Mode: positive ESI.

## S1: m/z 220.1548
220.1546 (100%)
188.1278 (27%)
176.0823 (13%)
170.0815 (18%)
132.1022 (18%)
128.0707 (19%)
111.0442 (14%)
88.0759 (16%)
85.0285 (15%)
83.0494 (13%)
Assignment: Small ions: 132.1022 C6H14NO2+, 88.0759 C4H10NO+. No formula scored well. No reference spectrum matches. Eluted at 0.9 min.

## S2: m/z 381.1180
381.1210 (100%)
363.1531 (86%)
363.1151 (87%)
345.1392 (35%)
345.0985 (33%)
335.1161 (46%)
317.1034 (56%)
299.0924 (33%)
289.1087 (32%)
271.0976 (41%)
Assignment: No formula scored well. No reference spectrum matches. Eluted at 3.1 min.

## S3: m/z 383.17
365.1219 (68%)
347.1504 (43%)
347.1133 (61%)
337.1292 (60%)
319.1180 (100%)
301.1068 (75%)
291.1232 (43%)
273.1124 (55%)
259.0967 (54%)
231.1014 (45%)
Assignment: No formula scored well. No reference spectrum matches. Eluted at 4.2 min.

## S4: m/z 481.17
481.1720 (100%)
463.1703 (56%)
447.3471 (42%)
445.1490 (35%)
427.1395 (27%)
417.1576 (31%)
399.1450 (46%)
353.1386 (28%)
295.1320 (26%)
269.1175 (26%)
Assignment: No formula scored well. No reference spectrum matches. Eluted at 4.4 min.

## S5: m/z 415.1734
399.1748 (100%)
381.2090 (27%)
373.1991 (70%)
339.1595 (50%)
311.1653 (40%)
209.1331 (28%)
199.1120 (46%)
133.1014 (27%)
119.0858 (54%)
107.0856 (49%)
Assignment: Small ions: 133.1014 C10H13+, 119.0858 C9H11+, 107.0856 C8H11+. No formula scored well. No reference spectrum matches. Eluted at 8.3 min.

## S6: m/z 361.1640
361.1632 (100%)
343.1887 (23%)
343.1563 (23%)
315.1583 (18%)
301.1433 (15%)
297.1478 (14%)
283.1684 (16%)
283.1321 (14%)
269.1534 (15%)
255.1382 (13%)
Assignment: No formula scored well. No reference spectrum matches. Eluted at 8.3 min.

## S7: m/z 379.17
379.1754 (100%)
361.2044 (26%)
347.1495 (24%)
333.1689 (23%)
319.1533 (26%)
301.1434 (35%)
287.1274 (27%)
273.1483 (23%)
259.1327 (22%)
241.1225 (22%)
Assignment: Probably not a sample metabolite as such: calcium adduct ion, CaC15H33NO5S+. (p = 0.52). Eluted at 8.4 min.

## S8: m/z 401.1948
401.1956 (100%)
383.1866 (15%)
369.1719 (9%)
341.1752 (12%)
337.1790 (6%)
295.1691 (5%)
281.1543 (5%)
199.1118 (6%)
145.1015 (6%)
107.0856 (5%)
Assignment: Small ions: 107.0856 C8H11+. No formula scored well. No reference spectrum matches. Eluted at 8.5 min.

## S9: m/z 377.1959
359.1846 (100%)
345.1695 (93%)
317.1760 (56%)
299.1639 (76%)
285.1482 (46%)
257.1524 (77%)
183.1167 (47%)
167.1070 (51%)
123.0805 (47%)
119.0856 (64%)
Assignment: Small ions: 119.0856 C9H11+. No formula scored well. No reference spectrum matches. Eluted at 9.3 min.

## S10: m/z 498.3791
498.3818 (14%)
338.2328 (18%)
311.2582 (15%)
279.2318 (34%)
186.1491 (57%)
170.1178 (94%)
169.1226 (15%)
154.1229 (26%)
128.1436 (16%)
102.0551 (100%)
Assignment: Small ions: 154.1229 C9H16NO+, 128.1436 C8H18N+, 102.0551 C4H8NO2+. No formula scored well. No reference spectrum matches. Eluted at 10.4 min.

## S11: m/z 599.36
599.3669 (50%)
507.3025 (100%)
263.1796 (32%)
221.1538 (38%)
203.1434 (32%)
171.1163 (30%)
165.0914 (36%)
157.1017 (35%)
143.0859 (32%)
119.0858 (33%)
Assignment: Small ions: 171.1163 C13H15+, 143.0859 C11H11+, 119.0858 C9H11+. No formula scored well. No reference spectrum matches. Eluted at 13.1 min.

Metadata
Source given for the study: environmental samples
MS platform: Q Exactive
Study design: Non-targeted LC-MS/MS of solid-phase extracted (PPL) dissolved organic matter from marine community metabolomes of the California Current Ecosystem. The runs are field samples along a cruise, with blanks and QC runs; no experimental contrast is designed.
Run details: material: seawater dissolved organic matter; method: C18 reverse phase, positive ESI, Q Exactive; latitude and longitude as deposited: 34.85 N, 121.47 W; extract: PPL solid-phase extraction, methanol elution
Dataset: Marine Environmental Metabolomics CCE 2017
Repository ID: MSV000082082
